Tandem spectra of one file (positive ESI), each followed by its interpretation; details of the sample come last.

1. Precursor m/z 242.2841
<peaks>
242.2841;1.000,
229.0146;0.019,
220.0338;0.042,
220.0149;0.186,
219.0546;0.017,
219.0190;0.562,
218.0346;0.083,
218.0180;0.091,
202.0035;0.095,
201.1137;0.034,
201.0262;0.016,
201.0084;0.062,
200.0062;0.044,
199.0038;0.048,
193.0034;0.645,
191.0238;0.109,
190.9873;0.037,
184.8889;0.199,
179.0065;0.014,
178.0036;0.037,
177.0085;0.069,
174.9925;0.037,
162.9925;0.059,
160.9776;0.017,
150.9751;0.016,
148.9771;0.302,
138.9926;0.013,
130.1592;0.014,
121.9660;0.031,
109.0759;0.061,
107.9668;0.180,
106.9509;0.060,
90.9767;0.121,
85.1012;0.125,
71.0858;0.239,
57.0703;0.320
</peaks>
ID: The ion is C16H36N+. Much of the strong signal is not assigned to this ion. Retention 7.7 min.

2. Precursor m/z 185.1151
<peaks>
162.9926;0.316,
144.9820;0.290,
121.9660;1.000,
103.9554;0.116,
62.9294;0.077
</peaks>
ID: Reads as inorganic or metal-containing ion. Estimated probability 0.80. Retention 7.7 min.

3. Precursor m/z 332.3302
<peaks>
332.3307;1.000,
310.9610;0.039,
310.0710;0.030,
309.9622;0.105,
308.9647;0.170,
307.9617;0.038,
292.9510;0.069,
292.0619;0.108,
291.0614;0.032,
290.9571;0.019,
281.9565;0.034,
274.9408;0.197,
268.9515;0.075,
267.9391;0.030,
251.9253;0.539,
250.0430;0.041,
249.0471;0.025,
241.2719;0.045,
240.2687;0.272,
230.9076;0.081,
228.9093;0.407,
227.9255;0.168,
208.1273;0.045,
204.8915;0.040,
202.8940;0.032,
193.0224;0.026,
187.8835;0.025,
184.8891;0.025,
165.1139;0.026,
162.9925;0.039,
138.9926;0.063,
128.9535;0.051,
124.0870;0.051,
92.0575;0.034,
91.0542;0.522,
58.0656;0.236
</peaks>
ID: The ion is C23H42N+. Retention 7.7 min.

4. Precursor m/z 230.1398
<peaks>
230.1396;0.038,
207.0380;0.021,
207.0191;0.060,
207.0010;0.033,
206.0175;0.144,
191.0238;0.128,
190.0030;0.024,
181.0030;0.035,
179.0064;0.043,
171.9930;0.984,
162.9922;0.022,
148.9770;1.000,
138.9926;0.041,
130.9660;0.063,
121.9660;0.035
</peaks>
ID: The ion is C12H16N5+. This scan alone may not settle the call. Much of the strong signal is not assigned to this ion. Retention 7.7 min.

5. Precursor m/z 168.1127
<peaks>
168.1118;0.572 (C8H14N3O+ (precursor)),
151.0865;0.099 (C8H11N2O+ loss of NH3),
150.1024;0.184 (C8H12N3+ loss of H2O),
150.0663;0.143,
143.9660;0.142,
127.1229;0.360,
127.0866;0.246 (C6H11N2O+ loss of C2H3N),
126.1023;0.542 (C6H12N3+ loss of C2H2O),
126.0857;0.157,
126.0772;0.245,
126.0661;0.117 (C5H8N3O+ loss of C3H6),
125.9641;0.157,
125.1072;0.405 (C7H13N2+ loss of HNCO),
125.0904;0.436,
125.0821;0.714,
125.0711;0.116 (C6H9N2O+ loss of C2H5N),
124.0869;0.681 (C6H10N3+ loss of C2H4O),
123.0919;0.106 (C7H11N2+ loss of CH3NO),
121.9661;0.098,
110.0965;0.257 (C7H12N+ loss of CH2N2O),
110.0602;0.182 (C6H8NO+ loss of C2H6N2),
109.1011;0.110,
109.0761;1.000 (C6H9N2+ loss of C2H5NO),
108.0808;0.169 (C7H10N+ loss of CH4N2O),
97.0760;0.198 (C5H9N2+ loss of C3H5NO),
86.0601;0.417 (C4H8NO+ loss of C4H6N2),
85.0760;0.155 (C4H9N2+ loss of C4H5NO),
85.0398;0.105 (C3H5N2O+ loss of C5H9N),
84.0808;0.202 (C5H10N+ loss of C3H4N2O),
84.0557;0.247 (C3H6N3+ loss of C5H8O),
83.0604;0.173 (C4H7N2+ loss of C4H7NO),
69.0702;0.177 (C5H9+ loss of C3H5N3O),
69.0450;0.174 (C3H5N2+ loss of C5H9NO),
68.0499;0.147 (C4H6N+ loss of C4H8N2O),
59.0608;0.519 (C2H7N2+ loss of C6H7NO),
58.0655;0.099 (C3H8N+ loss of C5H6N2O)
</peaks>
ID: Ion C8H14N3O+, likely [M+H]+ of C8H13N3O; structure open. Estimated probability 0.77. Retention 7.7 min.

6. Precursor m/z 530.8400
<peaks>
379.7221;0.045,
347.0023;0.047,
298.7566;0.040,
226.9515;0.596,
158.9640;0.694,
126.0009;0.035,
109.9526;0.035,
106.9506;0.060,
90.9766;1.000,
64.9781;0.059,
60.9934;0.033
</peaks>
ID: Likely salt cluster ion: C5H9O12Cl2Na7K+. Estimated probability 0.85. Retention 7.7 min.

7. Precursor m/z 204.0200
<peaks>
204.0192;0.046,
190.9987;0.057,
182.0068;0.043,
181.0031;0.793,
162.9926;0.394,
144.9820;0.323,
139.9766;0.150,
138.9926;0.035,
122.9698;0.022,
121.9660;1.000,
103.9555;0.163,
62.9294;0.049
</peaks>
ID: Reads as metal adduct ion. Estimated probability 0.71. Retention 7.7 min.

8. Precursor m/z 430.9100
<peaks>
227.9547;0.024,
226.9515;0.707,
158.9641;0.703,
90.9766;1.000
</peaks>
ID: Reads as inorganic or metal-containing ion. Estimated probability 0.80. Retention 7.7 min.

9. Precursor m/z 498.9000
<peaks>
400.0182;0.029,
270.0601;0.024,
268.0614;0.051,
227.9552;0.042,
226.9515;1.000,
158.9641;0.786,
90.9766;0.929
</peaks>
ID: Likely salt cluster ion: C7H3O10F6Na6+. Estimated probability 0.96. Retention 7.7 min.

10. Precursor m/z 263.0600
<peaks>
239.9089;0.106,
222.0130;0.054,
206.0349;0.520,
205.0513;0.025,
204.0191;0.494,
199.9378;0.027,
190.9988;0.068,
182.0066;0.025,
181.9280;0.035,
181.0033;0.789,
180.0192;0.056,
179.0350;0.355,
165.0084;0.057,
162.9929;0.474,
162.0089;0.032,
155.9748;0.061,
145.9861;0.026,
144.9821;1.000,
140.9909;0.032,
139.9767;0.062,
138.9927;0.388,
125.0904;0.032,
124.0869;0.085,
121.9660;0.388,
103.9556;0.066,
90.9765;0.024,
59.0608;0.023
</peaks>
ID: Likely iron adduct ion: FeC12H17NO2+. Estimated probability 0.78. Retention 7.7 min.

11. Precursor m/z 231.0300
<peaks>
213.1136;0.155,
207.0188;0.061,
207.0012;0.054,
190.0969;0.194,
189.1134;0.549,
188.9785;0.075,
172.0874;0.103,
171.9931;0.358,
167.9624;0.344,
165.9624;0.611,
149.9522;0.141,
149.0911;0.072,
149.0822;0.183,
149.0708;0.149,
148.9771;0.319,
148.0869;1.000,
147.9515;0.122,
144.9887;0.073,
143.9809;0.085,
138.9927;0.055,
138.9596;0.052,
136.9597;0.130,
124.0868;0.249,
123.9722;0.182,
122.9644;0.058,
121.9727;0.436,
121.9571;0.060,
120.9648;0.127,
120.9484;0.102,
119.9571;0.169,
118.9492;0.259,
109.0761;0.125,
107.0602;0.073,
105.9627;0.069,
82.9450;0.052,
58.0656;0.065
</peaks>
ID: Likely iron adduct ion: FeC6H13N3O3+. This scan alone may not settle the call. Estimated probability 0.70. Retention 7.7 min.

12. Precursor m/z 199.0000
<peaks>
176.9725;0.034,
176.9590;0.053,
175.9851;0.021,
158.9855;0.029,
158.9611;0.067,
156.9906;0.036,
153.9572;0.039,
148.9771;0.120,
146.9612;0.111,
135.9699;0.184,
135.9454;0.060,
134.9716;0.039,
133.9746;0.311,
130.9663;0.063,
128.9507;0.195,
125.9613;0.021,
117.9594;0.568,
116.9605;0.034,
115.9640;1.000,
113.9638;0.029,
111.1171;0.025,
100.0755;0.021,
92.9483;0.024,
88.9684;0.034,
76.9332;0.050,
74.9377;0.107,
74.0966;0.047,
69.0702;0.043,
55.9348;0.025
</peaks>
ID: Reads as inorganic or metal-containing ion. Estimated probability 0.80. Retention 7.7 min.

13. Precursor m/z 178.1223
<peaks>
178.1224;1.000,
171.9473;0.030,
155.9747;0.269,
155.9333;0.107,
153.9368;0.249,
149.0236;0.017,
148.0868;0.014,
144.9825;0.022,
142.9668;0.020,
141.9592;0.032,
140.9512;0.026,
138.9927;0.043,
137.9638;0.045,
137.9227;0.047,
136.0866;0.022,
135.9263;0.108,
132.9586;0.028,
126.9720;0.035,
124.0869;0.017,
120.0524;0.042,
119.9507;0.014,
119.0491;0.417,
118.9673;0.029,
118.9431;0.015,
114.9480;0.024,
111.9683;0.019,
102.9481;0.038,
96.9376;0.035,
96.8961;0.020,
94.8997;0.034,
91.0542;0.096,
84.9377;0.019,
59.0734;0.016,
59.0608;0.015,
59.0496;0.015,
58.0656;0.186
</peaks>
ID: Ion C11H16NO+, likely [M]+ of C11H16NO; structure open. Retention 7.7 min.

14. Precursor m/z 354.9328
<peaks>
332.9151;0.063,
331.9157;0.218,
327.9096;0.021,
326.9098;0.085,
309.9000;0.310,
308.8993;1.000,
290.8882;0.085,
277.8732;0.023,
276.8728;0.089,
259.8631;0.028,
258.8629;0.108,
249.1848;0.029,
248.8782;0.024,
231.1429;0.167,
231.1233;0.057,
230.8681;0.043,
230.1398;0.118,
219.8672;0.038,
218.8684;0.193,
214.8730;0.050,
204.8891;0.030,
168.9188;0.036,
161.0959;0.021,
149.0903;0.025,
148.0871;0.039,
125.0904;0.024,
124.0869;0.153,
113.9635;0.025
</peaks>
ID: Reads as inorganic or metal-containing ion. Estimated probability 0.80. Retention 7.7 min.

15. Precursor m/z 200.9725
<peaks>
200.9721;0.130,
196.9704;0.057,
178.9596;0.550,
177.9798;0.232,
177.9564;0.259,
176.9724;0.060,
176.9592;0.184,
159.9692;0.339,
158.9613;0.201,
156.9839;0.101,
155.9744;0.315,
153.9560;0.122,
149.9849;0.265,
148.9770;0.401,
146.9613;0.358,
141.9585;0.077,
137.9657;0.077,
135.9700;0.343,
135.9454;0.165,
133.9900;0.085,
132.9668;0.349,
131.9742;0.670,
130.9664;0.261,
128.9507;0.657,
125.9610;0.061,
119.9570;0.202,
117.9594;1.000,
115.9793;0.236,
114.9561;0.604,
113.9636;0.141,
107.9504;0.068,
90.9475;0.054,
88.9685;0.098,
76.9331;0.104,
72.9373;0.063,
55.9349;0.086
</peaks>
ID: Ion formula probably C9H3ClNaO2+. Retention 7.7 min.

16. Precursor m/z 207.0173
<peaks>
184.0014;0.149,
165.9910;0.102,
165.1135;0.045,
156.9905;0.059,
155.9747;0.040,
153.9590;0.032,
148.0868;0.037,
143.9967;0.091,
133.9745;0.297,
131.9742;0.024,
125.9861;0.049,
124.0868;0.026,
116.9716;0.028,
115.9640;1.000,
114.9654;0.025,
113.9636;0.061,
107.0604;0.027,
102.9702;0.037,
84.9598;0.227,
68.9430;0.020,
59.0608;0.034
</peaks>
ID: Reads as inorganic or metal-containing ion. Estimated probability 0.80. Retention 7.7 min.

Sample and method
Mass spectrometer: Q Exactive
Study design: Fecal metabolomics of male Sprague Dawley rats fed a control diet or a prebiotic diet (galactooligosaccharides and polydextrose) over several weeks. Samples were collected at two research sites, alongside environmental and blank controls.
Run type: standard
Material: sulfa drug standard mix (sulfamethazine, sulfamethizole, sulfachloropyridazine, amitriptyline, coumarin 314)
Study: ONR RatStudy
Accession: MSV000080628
